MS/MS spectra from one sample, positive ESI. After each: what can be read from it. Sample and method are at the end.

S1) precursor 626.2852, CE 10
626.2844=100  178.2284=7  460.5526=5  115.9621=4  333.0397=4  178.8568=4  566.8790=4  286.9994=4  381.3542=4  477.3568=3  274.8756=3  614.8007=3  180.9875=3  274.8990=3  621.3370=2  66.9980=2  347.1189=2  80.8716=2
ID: Ion formula probably C32H44N5O4S2+. A better scan would help confirm this.

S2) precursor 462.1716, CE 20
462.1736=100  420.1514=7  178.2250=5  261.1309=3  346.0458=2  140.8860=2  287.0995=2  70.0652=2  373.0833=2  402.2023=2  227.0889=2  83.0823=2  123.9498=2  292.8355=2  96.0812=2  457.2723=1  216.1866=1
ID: Low-mass fragments fit 96.0812 C6H10N+, 70.0652 C4H8N+. Possible markers: 70.0652 (proline immonium). Formula: undetermined. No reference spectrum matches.

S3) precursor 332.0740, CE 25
156.0420=100 [C8H7NNaO+ (loss of C6H8O6)]  308.8997=41  199.0209=34 [C6H8NaO6+ (loss of C8H7NO)]  105.0336=27 [C7H5O+]  118.0651=25 [C8H8N+]  208.0061=18  156.1018=15  290.8892=11  181.0105=10 [C6H6NaO5+ (loss of C8H9NO2)]  287.9723=8  272.0092=7  236.0225=7  243.0951=5  189.0907=5 [C12H13O2+ (loss of C2H2NNaO5)]  126.0218=4  114.0659=4  332.0747=4 [precursor]  254.0327=4  296.3630=3  113.8959=3  309.7340=3  97.1310=3
ID: Tentatively Indoxyl-beta-glucuronide, O=C(O)C1OC(Oc2c[nH]c3ccccc23)C(O)C(O)C1O or a related isomer (C14H15NO7, [M+Na]+).
Chance of each structure for C14H15NO7 [M+Na]+: Indoxyl-beta-glucuronide, O=C(O)C1OC(Oc2c[nH]c3ccccc23)C(O)C(O)C1O, p=0.26; O=C(OC1=CN=C2C=CC=CC12)C1OC(O)(CO)C(O)C1O, p=0.12; none of these, p=0.62

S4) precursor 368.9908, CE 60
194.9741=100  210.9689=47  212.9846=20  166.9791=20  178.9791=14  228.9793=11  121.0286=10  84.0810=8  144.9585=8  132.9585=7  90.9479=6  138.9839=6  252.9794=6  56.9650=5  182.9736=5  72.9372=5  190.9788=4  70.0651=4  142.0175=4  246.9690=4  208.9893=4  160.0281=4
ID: Likely inorganic or metal-containing ion.

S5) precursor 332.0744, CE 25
156.0421=100 [C8H7NNaO+ (loss of C6H8O6)]  199.0214=35 [C6H8NaO6+ (loss of C8H7NO)]  308.9004=21  156.1020=15  105.0337=15 [C7H5O+]  118.0653=12 [C8H8N+]  181.0109=10 [C6H6NaO5+ (loss of C8H9NO2)]  178.2245=9  84.0808=8 [C5H10N+]  236.0231=8  290.8901=7  208.0055=6  287.9728=5  309.9023=5  130.0498=4 [C5H8NO3+]  332.0750=4 [precursor]  243.0965=4  85.0284=3  192.0334=3  114.0661=3  189.0449=3  210.0429=3
ID: Tentatively Indoxyl-beta-glucuronide, O=C(O)C1OC(Oc2c[nH]c3ccccc23)C(O)C(O)C1O or a related isomer (C14H15NO7, [M+Na]+).
Chance of each structure for C14H15NO7 [M+Na]+: Indoxyl-beta-glucuronide, O=C(O)C1OC(Oc2c[nH]c3ccccc23)C(O)C(O)C1O, p=0.26; O=C(OC1=CN=C2C=CC=CC12)C1OC(O)(CO)C(O)C1O, p=0.12; none of these, p=0.62

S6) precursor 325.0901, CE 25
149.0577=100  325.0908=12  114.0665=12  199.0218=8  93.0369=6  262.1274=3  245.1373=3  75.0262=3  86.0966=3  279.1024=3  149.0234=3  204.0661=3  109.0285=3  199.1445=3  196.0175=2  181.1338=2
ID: Precursor loses C6H8O6 to 149.0577. Low-mass fragments fit 114.0665 C4H8N3O+. Formula: undetermined. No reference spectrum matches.

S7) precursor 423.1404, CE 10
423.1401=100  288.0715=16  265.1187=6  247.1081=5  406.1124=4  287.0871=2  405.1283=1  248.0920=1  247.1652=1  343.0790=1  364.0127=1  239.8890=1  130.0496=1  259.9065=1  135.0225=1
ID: Precursor loses C6H8O6 to 247.1081. Formula: undetermined. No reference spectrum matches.

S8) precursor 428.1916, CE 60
123.0441=100 [C7H7O2+]  58.0653=28 [C3H8N+]  191.1064=10 [C12H15O2+]  105.0336=9 [C7H5O+]  81.0699=8 [C6H9+]  111.9692=5  83.9879=5  144.1565=3  67.9398=3
ID: Ion formula probably C20H30NO9+. A better scan would help confirm this.

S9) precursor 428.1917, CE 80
123.0442=100 [C7H7O2+]  58.0653=42 [C3H8N+]  59.0684=10  95.0492=8 [C6H7O+]  105.0334=7 [C7H5O+]  56.9648=7  81.0698=6 [C6H9+]  116.0495=5 [C8H6N+]  95.9186=5  57.9757=5  260.8741=5  215.8490=5  157.1369=5  211.1772=4  52.0369=4  276.9172=4  281.7067=4  241.2811=4  74.9016=4  260.8876=3
ID: Ion formula probably C20H30NO9+.

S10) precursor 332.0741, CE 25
156.0420=100 [C8H7NNaO+ (loss of C6H8O6)]  199.0212=36 [C6H8NaO6+ (loss of C8H7NO)]  100.0758=19 [C5H10NO+]  308.9003=16  156.1020=12  309.0168=12  181.0107=9 [C6H6NaO5+ (loss of C8H9NO2)]  202.1076=9  114.0662=6  326.9119=5  203.1109=4  85.0284=4  101.0790=4  174.0528=3  189.0913=3  153.0910=3  161.0956=3  332.0748=3 [precursor]  121.0282=2  272.1500=2  191.9825=2  84.0809=2
ID: Tentatively Indoxyl-beta-glucuronide, O=C(O)C1OC(Oc2c[nH]c3ccccc23)C(O)C(O)C1O or a related isomer (C14H15NO7, [M+Na]+).
Chance of each structure for C14H15NO7 [M+Na]+: Indoxyl-beta-glucuronide, O=C(O)C1OC(Oc2c[nH]c3ccccc23)C(O)C(O)C1O, p=0.25; O=C(OC1=CN=C2C=CC=CC12)C1OC(O)(CO)C(O)C1O, p=0.12; none of these, p=0.63

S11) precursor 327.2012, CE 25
89.0599=100 [C4H9O2+]  133.0861=39 [C6H13O3+ (loss of C8H18O5)]  98.9841=14  280.9050=14  281.0576=7  213.1232=6  105.0335=5 [C7H5O+]  151.0387=5 [C8H7O3+ (loss of C6H24O5)]  134.0597=5  309.0514=4  303.9214=4  84.0811=4  105.9187=4  177.1125=4  212.8492=4  233.0358=4  122.8340=4  123.0807=4  85.1176=4  133.8274=4  53.0487=4  274.7480=4
ID: Tentatively heptaethylene glycol, OCCOCCOCCOCCOCCOCCOCCO (C14H30O8, [M+H]+). A better scan would help confirm this.
Chance of each structure for C14H30O8 [M+H]+: heptaethylene glycol, OCCOCCOCCOCCOCCOCCOCCO, p=0.58; none of these, p=0.42

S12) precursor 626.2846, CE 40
70.0654=100 [C4H8N+]  286.1401=37 [C13H24N3S2+]  116.0709=36 [C5H10NO2+]  86.0603=32 [C4H8NO+]  383.1930=27 [C18H31N4OS2+]  171.0767=24 [C7H11N2O3+]  173.0923=15 [C7H13N2O3+]  448.1992=8  157.0974=8 [C7H13N2O2+]  268.1295=7 [C12H18N3O4+]  399.6729=7  143.0817=7 [C6H11N2O2+]  127.0867=5 [C6H11N2O+]  129.1024=5 [C6H13N2O+]  211.1079=4 [C10H15N2O3+]  185.0921=4 [C8H13N2O3+]  155.0816=4  287.1432=3  384.1963=3  371.1622=3  286.1034=2  142.0499=2
ID: Ion formula probably C32H44N5O4S2+. A better scan would help confirm this.
Chance of each structure for C32H43N5O4S2 [M+H]+: CCCOC1CCNC1C(=O)NCc1ccc2c(-c3cccc(C(N)=S)c3)cn(C3CCN(S(=O)(=O)C(C)C)CC3)c2c1, p=0.08; CCCOC1CNC(C(=O)NCc2ccc3c(-c4cccc(C(N)=S)c4)cn(C4CCN(S(=O)(=O)C(C)C)CC4)c3c2)C1, p=0.06; none of these, p=0.86

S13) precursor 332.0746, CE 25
156.0421=100 [C8H7NNaO+ (loss of C6H8O6)]  199.0215=44 [C6H8NaO6+ (loss of C8H7NO)]  308.9004=41  290.8902=17  156.1016=17  118.0652=11 [C8H8N+]  181.0107=9 [C6H6NaO5+ (loss of C8H9NO2)]  114.0660=8  314.0844=7  84.0808=7 [C5H10N+]  105.0333=7 [C7H5O+]  208.0061=7  287.9708=7  173.9721=6  254.0358=6  189.0919=5 [C12H13O2+ (loss of C2H2NNaO5)]  99.9061=5  271.1440=5  271.2140=5  301.2412=5  246.8075=4  155.8867=4
ID: Tentatively Indoxyl-beta-glucuronide, O=C(O)C1OC(Oc2c[nH]c3ccccc23)C(O)C(O)C1O or a related isomer (C14H15NO7, [M+Na]+).
Chance of each structure for C14H15NO7 [M+Na]+: Indoxyl-beta-glucuronide, O=C(O)C1OC(Oc2c[nH]c3ccccc23)C(O)C(O)C1O, p=0.26; O=C(OC1=CN=C2C=CC=CC12)C1OC(O)(CO)C(O)C1O, p=0.12; none of these, p=0.62

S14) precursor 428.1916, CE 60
123.0442=100 [C7H7O2+]  58.0652=39 [C3H8N+]  178.2239=15  81.0698=11 [C6H9+]  59.0684=11  191.1069=7 [C12H15O2+]  105.0330=7 [C7H5O+]  213.9527=5  378.7259=5  272.2318=5  77.0207=5  80.1101=5  73.8914=5  83.0163=5  180.1775=5  248.1289=5 [C14H18NO3+ (loss of C6H12O6)]  235.8815=5  169.2025=5  292.1248=4  408.6621=4  111.9923=3
ID: Ion formula probably C20H30NO9+. A better scan would help confirm this.

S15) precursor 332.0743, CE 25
156.0421=100 [C8H7NNaO+ (loss of C6H8O6)]  199.0214=37 [C6H8NaO6+ (loss of C8H7NO)]  291.0061=17  181.0107=11 [C6H6NaO5+ (loss of C8H9NO2)]  156.1017=9  308.8992=9  100.0759=9 [C5H10NO+]  118.0655=7 [C8H8N+]  114.0665=7  105.0336=7 [C7H5O+]  243.0966=6  309.0182=5  178.2270=5  236.0235=4  202.1077=4  265.0272=4  130.0499=3  290.8899=3  332.0761=3 [precursor]  208.0059=3  86.0965=3  216.0132=2
ID: Tentatively Indoxyl-beta-glucuronide, O=C(O)C1OC(Oc2c[nH]c3ccccc23)C(O)C(O)C1O or a related isomer (C14H15NO7, [M+Na]+).
Chance of each structure for C14H15NO7 [M+Na]+: Indoxyl-beta-glucuronide, O=C(O)C1OC(Oc2c[nH]c3ccccc23)C(O)C(O)C1O, p=0.25; O=C(OC1=CN=C2C=CC=CC12)C1OC(O)(CO)C(O)C1O, p=0.12; none of these, p=0.63

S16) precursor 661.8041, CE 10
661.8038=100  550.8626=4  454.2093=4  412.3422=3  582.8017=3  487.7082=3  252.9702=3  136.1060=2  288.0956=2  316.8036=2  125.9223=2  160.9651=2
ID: Likely inorganic or metal-containing ion.

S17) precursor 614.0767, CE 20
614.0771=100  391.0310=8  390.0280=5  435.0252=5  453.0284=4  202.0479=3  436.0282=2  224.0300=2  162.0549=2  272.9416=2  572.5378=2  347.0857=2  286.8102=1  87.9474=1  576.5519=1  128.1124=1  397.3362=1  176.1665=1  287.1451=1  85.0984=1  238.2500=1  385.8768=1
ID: Likely inorganic or metal-containing ion. A better scan would help confirm this.

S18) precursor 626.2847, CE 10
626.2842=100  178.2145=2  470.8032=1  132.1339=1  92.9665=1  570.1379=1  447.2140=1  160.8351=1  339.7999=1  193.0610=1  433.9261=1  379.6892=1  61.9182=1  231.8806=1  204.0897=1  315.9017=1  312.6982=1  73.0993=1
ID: Ion formula probably C32H44N5O4S2+. A better scan would help confirm this.

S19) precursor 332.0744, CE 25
156.0422=100 [C8H7NNaO+ (loss of C6H8O6)]  308.9002=30  199.0218=27 [C6H8NaO6+ (loss of C8H7NO)]  105.0337=22 [C7H5O+]  118.0653=21 [C8H8N+]  181.0108=12 [C6H6NaO5+ (loss of C8H9NO2)]  208.0060=10  156.1022=8  236.0233=8  84.0809=8 [C5H10N+]  178.2270=7  287.9724=6  290.8906=6  332.0753=5 [precursor]  210.0446=4  116.0707=4  254.0342=4  115.1405=3  193.8290=3  246.2211=3  219.1699=3  192.0335=3
ID: Tentatively Indoxyl-beta-glucuronide, O=C(O)C1OC(Oc2c[nH]c3ccccc23)C(O)C(O)C1O or a related isomer (C14H15NO7, [M+Na]+).
Chance of each structure for C14H15NO7 [M+Na]+: Indoxyl-beta-glucuronide, O=C(O)C1OC(Oc2c[nH]c3ccccc23)C(O)C(O)C1O, p=0.26; O=C(OC1=CN=C2C=CC=CC12)C1OC(O)(CO)C(O)C1O, p=0.12; none of these, p=0.62

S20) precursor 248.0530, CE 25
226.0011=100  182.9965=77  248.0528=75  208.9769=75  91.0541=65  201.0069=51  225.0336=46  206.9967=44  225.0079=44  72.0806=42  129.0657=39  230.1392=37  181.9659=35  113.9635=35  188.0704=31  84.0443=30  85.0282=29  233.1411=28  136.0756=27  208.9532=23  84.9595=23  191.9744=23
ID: Low-mass fragments fit 136.0756 C8H10NO+, 129.0657 C5H9N2O2+, 91.0541 C7H7+, 85.0282 C4H5O2+, 84.0443 C4H6NO+. Possible markers: 136.0756 (tyrosine immonium), 91.0541 (benzyl or tropylium), 84.0443 (glutamate or glutamine fragment). Formula: undetermined. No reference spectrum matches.

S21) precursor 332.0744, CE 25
156.0421=100 [C8H7NNaO+ (loss of C6H8O6)]  199.0214=35 [C6H8NaO6+ (loss of C8H7NO)]  308.9001=28  156.1022=20  181.0108=10 [C6H6NaO5+ (loss of C8H9NO2)]  290.8904=7  84.0808=7 [C5H10N+]  105.0335=5 [C7H5O+]  118.0651=4 [C8H8N+]  332.0772=4 [precursor]  189.0916=4  141.8420=3  130.0497=3  111.0804=3  245.9621=3  281.9595=3  155.1995=3  285.9572=2
ID: Tentatively Indoxyl-beta-glucuronide, O=C(O)C1OC(Oc2c[nH]c3ccccc23)C(O)C(O)C1O or a related isomer (C14H15NO7, [M+Na]+).
Chance of each structure for C14H15NO7 [M+Na]+: Indoxyl-beta-glucuronide, O=C(O)C1OC(Oc2c[nH]c3ccccc23)C(O)C(O)C1O, p=0.26; O=C(OC1=CN=C2C=CC=CC12)C1OC(O)(CO)C(O)C1O, p=0.12; none of these, p=0.62

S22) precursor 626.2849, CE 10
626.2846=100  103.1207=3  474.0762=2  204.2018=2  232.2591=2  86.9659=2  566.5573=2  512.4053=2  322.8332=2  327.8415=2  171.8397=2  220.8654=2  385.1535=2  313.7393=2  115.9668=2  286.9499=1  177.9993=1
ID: Ion formula probably C32H44N5O4S2+. A better scan would help confirm this.

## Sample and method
Study organism: Homo sapiens
Study: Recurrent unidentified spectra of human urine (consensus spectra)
